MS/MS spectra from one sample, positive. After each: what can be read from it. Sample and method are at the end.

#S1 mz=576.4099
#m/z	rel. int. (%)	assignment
89.060	14	C4H9O2+
121.064	6	C8H9O+
133.086	14	C6H13O3+
147.082	4
165.091	5	C10H13O2+
177.112	6	C8H17O4+
209.116	2	C12H17O3+
233.190	16	C16H25O+
234.191	4
277.215	14	C18H29O2+
447.259	6	C22H39O9+
559.383	37	C30H55O9+ loss of NH3
560.388	15
576.409	100	C30H58NO9+ precursor
Identity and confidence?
[M+NH4]+ of C30H54O9, probably Anapoe-X-114, CC(C)(C)CC(C)(C)c1ccc(OCCOCCOCCOCCOCCOCCOCCOCCO)cc1. Class: Benzene and substituted derivatives. Eluted at 722 s.
Structure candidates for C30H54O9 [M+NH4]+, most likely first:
  Anapoe-X-114, CC(C)(C)CC(C)(C)c1ccc(OCCOCCOCCOCCOCCOCCOCCOCCO)cc1 74%
  CCCCCCCCc1ccc(OCCOCCOCCOCCOCCOCCOCCOCCO)cc1 4%
  not listed 22%

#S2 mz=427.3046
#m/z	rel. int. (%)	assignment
89.059	24
133.081	28
135.074	17
165.093	12
166.090	25
177.111	21
233.191	16	C16H25O+
271.154	19	C14H23O5+
277.215	31	C18H29O2+
315.179	100	C16H27O6+
316.179	20
317.160	13
417.230	26
427.305	29	C24H43O6+ precursor
Identity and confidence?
[M+H]+ of C24H42O6; best candidate, uncertain: CC(C)(C)CC(C)(C)c1ccc(OCCOCCOCCOCCOCCO)cc1. Class: Benzene and substituted derivatives. A better scan would help confirm this. Eluted at 738 s.
Structure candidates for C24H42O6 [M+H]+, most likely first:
  CC(C)(C)CC(C)(C)c1ccc(OCCOCCOCCOCCOCCO)cc1 63%
  CCCCCC(C)(C)c1ccc(OCCOCCOCCOCCOCCO)cc1 6%
  not listed 31%

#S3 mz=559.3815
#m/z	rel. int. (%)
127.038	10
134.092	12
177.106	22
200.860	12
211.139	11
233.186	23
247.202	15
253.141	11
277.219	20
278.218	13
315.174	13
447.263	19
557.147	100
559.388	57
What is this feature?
Tentative composition C30H55O9+. A better scan would help confirm this. Much of the strong signal is not assigned to this ion. Eluted at 744 s.

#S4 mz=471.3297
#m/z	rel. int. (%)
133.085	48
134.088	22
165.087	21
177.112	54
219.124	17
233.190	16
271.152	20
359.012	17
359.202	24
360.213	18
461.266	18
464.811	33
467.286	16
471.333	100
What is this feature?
Tentative composition C26H47O7+. A better scan would help confirm this. Eluted at 742 s.

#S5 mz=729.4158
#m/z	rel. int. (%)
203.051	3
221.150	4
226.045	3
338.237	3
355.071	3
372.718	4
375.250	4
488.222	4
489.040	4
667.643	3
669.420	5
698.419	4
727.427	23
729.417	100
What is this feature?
Tentative composition C36H66KO12+. Another ion of the same compound would help confirm this. Eluted at 740 s.

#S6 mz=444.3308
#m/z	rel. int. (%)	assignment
89.060	8
121.065	11	C8H9O+
133.086	11
165.091	8	C10H13O2+
209.121	5
233.190	10	C16H25O+
277.220	5
315.179	59	C16H27O6+
316.188	6
317.183	4
427.304	100	C24H43O6+ loss of NH3
428.311	21
429.304	4
444.331	27	C24H46NO6+ precursor
Which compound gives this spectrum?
[M+NH4]+ of C24H42O6, probably CC(C)(C)CC(C)(C)c1ccc(OCCOCCOCCOCCOCCO)cc1. Class: Benzene and substituted derivatives. Eluted at 727 s.
Structure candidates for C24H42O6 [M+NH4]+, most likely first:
  CC(C)(C)CC(C)(C)c1ccc(OCCOCCOCCOCCOCCO)cc1 74%
  CCCCCC(C)(C)c1ccc(OCCOCCOCCOCCOCCO)cc1 5%
  not listed 21%

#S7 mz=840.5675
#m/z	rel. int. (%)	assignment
87.045	4	C4H7O2+
89.060	11	C4H9O2+
133.085	7	C6H13O3+
134.089	5
135.082	4
147.081	6	C10H11O+
149.096	3	C10H13O+
163.113	5
233.189	15	C16H25O+
277.214	8	C18H29O2+
669.420	4
823.525	8
824.541	6	C41H78NO15+ loss of CH4
840.571	100	C42H82NO15+ precursor
Which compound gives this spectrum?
The ion is C42H82NO15+. A better scan would help confirm this. Eluted at 731 s.

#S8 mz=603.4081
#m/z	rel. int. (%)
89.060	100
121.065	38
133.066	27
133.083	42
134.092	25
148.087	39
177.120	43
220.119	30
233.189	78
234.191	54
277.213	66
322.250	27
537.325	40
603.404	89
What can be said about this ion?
Tentative composition C32H59O10+. A better scan would help confirm this. Eluted at 731 s.

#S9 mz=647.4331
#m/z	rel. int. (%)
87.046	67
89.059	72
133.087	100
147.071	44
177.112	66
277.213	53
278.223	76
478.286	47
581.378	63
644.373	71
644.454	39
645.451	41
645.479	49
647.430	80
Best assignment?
Tentative composition C34H63O11+. A better scan would help confirm this. Much of the strong signal is not assigned to this ion. Eluted at 722 s.

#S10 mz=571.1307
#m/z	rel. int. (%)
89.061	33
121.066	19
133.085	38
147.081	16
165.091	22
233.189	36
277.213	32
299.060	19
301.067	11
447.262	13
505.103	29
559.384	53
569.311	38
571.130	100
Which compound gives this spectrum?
By mass alone: 89.061 C4H9O2+. Eluted at 712 s.

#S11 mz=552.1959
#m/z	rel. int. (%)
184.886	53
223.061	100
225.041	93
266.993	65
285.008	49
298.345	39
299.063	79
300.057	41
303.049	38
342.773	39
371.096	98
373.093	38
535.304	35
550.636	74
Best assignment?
Reads as siloxane background ion. A better scan would help confirm this. Eluted at 744 s.

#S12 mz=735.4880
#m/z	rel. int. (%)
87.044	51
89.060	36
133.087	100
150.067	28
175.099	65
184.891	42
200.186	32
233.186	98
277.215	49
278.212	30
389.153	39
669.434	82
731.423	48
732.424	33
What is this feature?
Tentative composition C38H71O13+. Much of the strong signal is not assigned to this ion. Eluted at 708 s.

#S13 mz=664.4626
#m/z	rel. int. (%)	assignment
89.060	6	C4H9O2+
121.066	2	C8H9O+
133.086	7	C6H13O3+
147.078	2
165.091	2	C10H13O2+
177.112	3	C8H17O4+
233.190	8	C16H25O+
234.192	2
277.216	6	C18H29O2+
535.317	2
647.436	19	C34H63O11+ loss of NH3
648.440	8
649.446	2
664.463	100	C34H66NO11+ precursor
Best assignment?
[M+NH4]+ of C34H62O11; best candidate, uncertain: Oxtoxynol-10, CC(C)(C)CC(C)(C)c1ccc(OCCOCCOCCOCCOCCOCCOCCOCCOCCOCCO)cc1. Class: Benzene and substituted derivatives. Eluted at 718 s.
Structure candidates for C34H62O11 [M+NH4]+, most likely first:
  Oxtoxynol-10, CC(C)(C)CC(C)(C)c1ccc(OCCOCCOCCOCCOCCOCCOCCOCCOCCOCCO)cc1 60%
  CCCCCCCCc1ccc(OCCOCCOCCOCCOCCOCCOCCOCCOCCOCCO)cc1 10%
  CCCCCC(C)(C)c1ccc(OCCOCCOCCOCCOCCOCCOCCOCCOCCOCCO)cc1 4%
  not listed 26%

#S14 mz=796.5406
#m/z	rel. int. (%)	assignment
89.060	14	C4H9O2+
121.065	3	C8H9O+
133.084	11	C6H13O3+
147.079	4	C10H11O+
177.113	7
177.136	3
199.092	2
233.191	10	C16H25O+
277.215	15	C18H29O2+
375.206	2	C29H27+
729.400	3
779.511	12	C40H75O14+ loss of NH3
780.526	6
796.541	100	C40H78NO14+ precursor
Identity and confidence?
Tentative composition C40H78NO14+. Eluted at 729 s.

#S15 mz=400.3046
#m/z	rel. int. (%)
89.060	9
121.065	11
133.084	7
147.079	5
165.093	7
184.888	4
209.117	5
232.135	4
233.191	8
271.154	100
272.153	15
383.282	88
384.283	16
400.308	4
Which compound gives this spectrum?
[M+NH4]+ of C22H38O5; best candidate, uncertain: Triton X-45(n=4), CC(C)(C)CC(C)(C)c1ccc(OCCOCCOCCOCCO)cc1. Eluted at 730 s.

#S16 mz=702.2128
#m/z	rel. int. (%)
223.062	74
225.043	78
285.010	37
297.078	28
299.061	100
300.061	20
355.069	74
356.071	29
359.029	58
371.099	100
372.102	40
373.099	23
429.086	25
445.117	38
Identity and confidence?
Reads as siloxane background ion. Eluted at 722 s.

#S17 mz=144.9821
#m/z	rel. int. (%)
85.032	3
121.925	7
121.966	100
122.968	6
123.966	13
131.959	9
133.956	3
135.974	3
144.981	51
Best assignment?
Reads as inorganic or metal-containing ion. Eluted at 753 s.

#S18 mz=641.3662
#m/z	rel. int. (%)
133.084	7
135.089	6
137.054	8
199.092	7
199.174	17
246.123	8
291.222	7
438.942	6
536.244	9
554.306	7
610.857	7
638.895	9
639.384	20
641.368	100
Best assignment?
The ion is C32H58KO10+. Another ion of the same compound would help confirm this. Eluted at 708 s.

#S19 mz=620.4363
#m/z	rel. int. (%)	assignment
89.060	7	C4H9O2+
121.065	3	C8H9O+
133.086	9	C6H13O3+
165.091	3	C10H13O2+
177.113	4	C8H17O4+
233.188	7	C16H25O+
234.192	2
277.216	9	C18H29O2+
278.221	2
491.282	3	C24H43O10+
603.410	26	C32H59O10+ loss of NH3
604.416	11
605.415	2
620.436	100	C32H62NO10+ precursor
Identity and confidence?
[M+NH4]+ of C32H58O10; best candidate, uncertain: Igepal CA, CC(C)(C)CC(C)(C)c1ccc(OCCOCCOCCOCCOCCOCCOCCOCCOCCO)cc1. Class: Benzene and substituted derivatives. Eluted at 722 s.
Structure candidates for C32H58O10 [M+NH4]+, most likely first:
  Igepal CA, CC(C)(C)CC(C)(C)c1ccc(OCCOCCOCCOCCOCCOCCOCCOCCOCCO)cc1 60%
  CCCCCCCCc1ccc(OCCOCCOCCOCCOCCOCCOCCOCCOCCO)cc1 13%
  not listed 27%

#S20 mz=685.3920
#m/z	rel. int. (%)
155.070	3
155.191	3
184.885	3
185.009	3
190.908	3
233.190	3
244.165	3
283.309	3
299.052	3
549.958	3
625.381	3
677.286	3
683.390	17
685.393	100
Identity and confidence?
Tentative composition C34H62KO11+. Another ion of the same compound would help confirm this. Eluted at 749 s.

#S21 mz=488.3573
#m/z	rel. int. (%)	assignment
89.060	8
121.065	5	C8H9O+
133.085	11
165.090	5	C10H13O2+
177.114	7
209.116	3
233.189	11	C16H25O+
277.216	9
359.205	36	C18H31O7+
360.208	6
471.331	100	C26H47O7+ loss of NH3
472.334	27
473.339	4
488.357	67	C26H50NO7+ precursor
Best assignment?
[M+NH4]+ of C26H46O7, probably CC(C)(C)CC(C)(C)c1ccc(OCCOCCOCCOCCOCCOCCO)cc1. Class: Benzene and substituted derivatives. Eluted at 728 s.
Structure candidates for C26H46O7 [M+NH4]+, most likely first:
  CC(C)(C)CC(C)(C)c1ccc(OCCOCCOCCOCCOCCOCCO)cc1 77%
  not listed 23%

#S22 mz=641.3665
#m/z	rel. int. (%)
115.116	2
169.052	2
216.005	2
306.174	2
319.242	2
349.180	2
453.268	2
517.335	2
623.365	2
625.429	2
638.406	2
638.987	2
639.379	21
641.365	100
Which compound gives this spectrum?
The ion is C32H58KO10+. Another ion of the same compound would help confirm this. Eluted at 749 s.

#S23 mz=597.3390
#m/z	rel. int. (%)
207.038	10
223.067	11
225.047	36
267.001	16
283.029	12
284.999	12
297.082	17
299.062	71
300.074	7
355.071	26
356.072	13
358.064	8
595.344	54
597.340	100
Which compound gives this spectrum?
Reads as siloxane background ion. Eluted at 744 s.

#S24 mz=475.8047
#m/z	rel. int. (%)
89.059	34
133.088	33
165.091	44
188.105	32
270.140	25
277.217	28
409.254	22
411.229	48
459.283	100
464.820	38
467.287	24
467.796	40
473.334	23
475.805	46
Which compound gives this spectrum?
By mass alone: 89.059 C4H9O2+. Eluted at 750 s.

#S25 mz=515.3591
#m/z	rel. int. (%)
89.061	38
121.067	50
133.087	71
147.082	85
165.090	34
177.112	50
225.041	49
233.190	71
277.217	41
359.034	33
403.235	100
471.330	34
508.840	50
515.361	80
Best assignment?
Tentative composition C28H51O8+. A better scan would help confirm this. Eluted at 710 s.

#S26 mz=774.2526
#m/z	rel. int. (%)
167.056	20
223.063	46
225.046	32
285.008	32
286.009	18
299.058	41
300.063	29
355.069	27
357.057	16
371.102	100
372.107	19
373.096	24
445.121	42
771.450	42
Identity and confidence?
Reads as siloxane background ion. A better scan would help confirm this. Eluted at 712 s.

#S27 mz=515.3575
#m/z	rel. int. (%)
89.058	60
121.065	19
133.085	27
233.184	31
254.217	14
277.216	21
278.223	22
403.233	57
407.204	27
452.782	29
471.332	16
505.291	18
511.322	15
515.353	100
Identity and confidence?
Tentative composition C28H51O8+. A better scan would help confirm this. Eluted at 742 s.

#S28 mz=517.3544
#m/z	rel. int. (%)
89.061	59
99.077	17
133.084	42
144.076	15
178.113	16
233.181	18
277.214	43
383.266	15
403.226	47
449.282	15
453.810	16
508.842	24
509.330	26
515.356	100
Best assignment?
Tentative composition C28H51O8+. What was isolated is the M+2 isotope of that ion. Eluted at 723 s.

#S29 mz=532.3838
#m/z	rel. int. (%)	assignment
89.060	8
121.065	9	C8H9O+
133.087	16
147.080	4	C10H11O+
165.091	9	C10H13O2+
177.111	5
209.117	6	C12H17O3+
233.188	16	C16H25O+
277.215	14	C18H29O2+
278.221	4
403.231	15	C20H35O8+
515.357	69	C28H51O8+ loss of NH3
516.361	21
532.384	100	C28H54NO8+ precursor
Identity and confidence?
[M+NH4]+ of C28H50O8, probably CC(C)(C)CC(C)(C)c1ccc(OCCOCCOCCOCCOCCOCCOCCO)cc1. Class: Benzene and substituted derivatives. Eluted at 721 s.
Structure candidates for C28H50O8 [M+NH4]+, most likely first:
  CC(C)(C)CC(C)(C)c1ccc(OCCOCCOCCOCCOCCOCCOCCO)cc1 76%
  CCCCCC(C)(C)c1ccc(OCCOCCOCCOCCOCCOCCOCCO)cc1 4%
  not listed 20%

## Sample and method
Organism: Citrus sinensis
MS platform: maXis 4G
Material: leaf
Extract: ethanol (100%)
Title: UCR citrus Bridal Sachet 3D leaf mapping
